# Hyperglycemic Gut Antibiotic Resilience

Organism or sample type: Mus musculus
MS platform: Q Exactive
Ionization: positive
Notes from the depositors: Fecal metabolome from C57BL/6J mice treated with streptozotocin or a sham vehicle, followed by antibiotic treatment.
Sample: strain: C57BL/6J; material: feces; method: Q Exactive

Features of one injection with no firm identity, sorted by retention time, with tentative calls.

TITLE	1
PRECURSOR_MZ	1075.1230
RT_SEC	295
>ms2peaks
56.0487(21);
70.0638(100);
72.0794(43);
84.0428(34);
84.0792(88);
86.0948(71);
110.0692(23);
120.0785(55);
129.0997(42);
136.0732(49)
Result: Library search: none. No confident formula. Low-mass fragments fit 84.0792 C5H10N+, 72.0794 C4H10N+, 70.0638 C4H8N+, 56.0487 C3H6N+. Often a marker: 84.0792 (lysine or pipecolate immonium), 70.0638 (proline immonium); isomers are possible.

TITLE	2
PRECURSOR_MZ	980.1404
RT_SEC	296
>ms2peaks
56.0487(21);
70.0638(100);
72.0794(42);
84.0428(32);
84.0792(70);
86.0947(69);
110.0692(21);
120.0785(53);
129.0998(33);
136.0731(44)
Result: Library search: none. No confident formula. Low-mass fragments fit 72.0794 C4H10N+, 70.0638 C4H8N+, 56.0487 C3H6N+. Often a marker: 70.0638 (proline immonium); isomers are possible.

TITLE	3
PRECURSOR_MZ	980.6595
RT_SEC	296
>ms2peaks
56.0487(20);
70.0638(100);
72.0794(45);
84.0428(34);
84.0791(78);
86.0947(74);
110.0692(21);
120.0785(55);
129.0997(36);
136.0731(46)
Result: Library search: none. No confident formula. Low-mass fragments fit 72.0794 C4H10N+, 70.0638 C4H8N+, 56.0487 C3H6N+. Often a marker: 70.0638 (proline immonium); isomers are possible.

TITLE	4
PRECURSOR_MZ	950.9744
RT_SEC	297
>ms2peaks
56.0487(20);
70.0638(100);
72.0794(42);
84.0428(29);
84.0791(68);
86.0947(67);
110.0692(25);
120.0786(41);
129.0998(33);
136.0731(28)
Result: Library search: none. No confident formula. Low-mass fragments fit 72.0794 C4H10N+, 70.0638 C4H8N+, 56.0487 C3H6N+. Often a marker: 70.0638 (proline immonium); isomers are possible.

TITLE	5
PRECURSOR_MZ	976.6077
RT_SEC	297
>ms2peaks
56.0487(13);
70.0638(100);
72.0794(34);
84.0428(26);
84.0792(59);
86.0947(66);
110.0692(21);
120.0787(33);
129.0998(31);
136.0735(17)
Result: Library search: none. No confident formula. Low-mass fragments fit 84.0792 C5H10N+, 72.0794 C4H10N+, 70.0638 C4H8N+, 56.0487 C3H6N+. Often a marker: 84.0792 (lysine or pipecolate immonium), 70.0638 (proline immonium); isomers are possible.

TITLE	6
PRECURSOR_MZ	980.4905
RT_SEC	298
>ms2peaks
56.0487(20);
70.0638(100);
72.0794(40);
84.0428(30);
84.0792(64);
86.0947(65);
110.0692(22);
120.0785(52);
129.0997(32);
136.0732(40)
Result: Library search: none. No confident formula. Low-mass fragments fit 84.0792 C5H10N+, 72.0794 C4H10N+, 70.0638 C4H8N+, 56.0487 C3H6N+. Often a marker: 84.0792 (lysine or pipecolate immonium), 70.0638 (proline immonium); isomers are possible.

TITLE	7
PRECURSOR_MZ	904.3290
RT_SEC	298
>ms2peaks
56.0487(17) <C3H6N+>;
70.0638(100) <C4H8N+>;
72.0794(33) <C4H10N+>;
84.0427(25);
84.0791(52);
86.0948(65);
110.0692(24);
120.0786(37);
129.0998(30);
136.0731(23)
Result: Ion formula probably C42H50N9O12S+. Another ion of the same compound would help confirm this.

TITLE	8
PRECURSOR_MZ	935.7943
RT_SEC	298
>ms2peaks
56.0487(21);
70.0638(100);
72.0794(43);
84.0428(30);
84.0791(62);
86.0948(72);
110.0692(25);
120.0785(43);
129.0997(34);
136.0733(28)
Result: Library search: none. No confident formula. Low-mass fragments fit 72.0794 C4H10N+, 70.0638 C4H8N+, 56.0487 C3H6N+. Often a marker: 70.0638 (proline immonium); isomers are possible.

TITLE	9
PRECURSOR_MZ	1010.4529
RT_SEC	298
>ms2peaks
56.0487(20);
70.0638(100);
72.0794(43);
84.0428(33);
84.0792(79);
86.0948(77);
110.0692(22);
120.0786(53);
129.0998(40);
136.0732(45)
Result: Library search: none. No confident formula. Low-mass fragments fit 84.0792 C5H10N+, 72.0794 C4H10N+, 70.0638 C4H8N+, 56.0487 C3H6N+. Often a marker: 84.0792 (lysine or pipecolate immonium), 70.0638 (proline immonium); isomers are possible.

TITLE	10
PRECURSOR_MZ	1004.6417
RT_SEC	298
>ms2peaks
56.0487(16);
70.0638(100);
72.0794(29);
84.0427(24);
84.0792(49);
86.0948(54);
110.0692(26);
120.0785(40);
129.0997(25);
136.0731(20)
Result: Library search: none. No confident formula. Low-mass fragments fit 72.0794 C4H10N+, 70.0638 C4H8N+, 56.0487 C3H6N+. Often a marker: 70.0638 (proline immonium); isomers are possible.

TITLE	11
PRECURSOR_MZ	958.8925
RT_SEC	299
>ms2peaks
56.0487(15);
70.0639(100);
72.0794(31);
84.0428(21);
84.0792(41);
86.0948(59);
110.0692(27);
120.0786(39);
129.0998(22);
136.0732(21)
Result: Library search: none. No confident formula. Low-mass fragments fit 84.0792 C5H10N+, 72.0794 C4H10N+, 70.0639 C4H8N+, 56.0487 C3H6N+. Often a marker: 84.0792 (lysine or pipecolate immonium), 70.0639 (proline immonium); isomers are possible.

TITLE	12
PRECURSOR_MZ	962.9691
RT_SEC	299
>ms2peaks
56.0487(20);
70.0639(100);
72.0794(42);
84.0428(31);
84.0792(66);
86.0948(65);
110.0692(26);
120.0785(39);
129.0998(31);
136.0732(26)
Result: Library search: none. No confident formula. Low-mass fragments fit 84.0792 C5H10N+, 72.0794 C4H10N+, 70.0639 C4H8N+, 56.0487 C3H6N+. Often a marker: 84.0792 (lysine or pipecolate immonium), 70.0639 (proline immonium); isomers are possible.

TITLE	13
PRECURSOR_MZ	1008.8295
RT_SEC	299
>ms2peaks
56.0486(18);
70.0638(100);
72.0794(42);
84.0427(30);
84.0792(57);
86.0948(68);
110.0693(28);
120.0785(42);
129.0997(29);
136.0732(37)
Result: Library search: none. No confident formula. Low-mass fragments fit 84.0792 C5H10N+, 72.0794 C4H10N+, 70.0638 C4H8N+, 56.0486 C3H6N+. Often a marker: 84.0792 (lysine or pipecolate immonium), 70.0638 (proline immonium); isomers are possible.

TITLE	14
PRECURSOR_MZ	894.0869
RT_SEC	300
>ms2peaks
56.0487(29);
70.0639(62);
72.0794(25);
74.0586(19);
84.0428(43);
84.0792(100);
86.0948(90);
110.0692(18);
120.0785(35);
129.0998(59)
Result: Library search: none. No confident formula. Low-mass fragments fit 84.0792 C5H10N+, 74.0586 C3H8NO+, 72.0794 C4H10N+, 70.0639 C4H8N+, 56.0487 C3H6N+. Often a marker: 84.0792 (lysine or pipecolate immonium), 70.0639 (proline immonium); isomers are possible.

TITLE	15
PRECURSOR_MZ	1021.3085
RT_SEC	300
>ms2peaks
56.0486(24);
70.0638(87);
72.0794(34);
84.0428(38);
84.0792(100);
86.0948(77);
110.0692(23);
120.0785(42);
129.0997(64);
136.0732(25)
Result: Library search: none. No confident formula. Low-mass fragments fit 72.0794 C4H10N+, 70.0638 C4H8N+, 56.0486 C3H6N+. Often a marker: 70.0638 (proline immonium); isomers are possible.
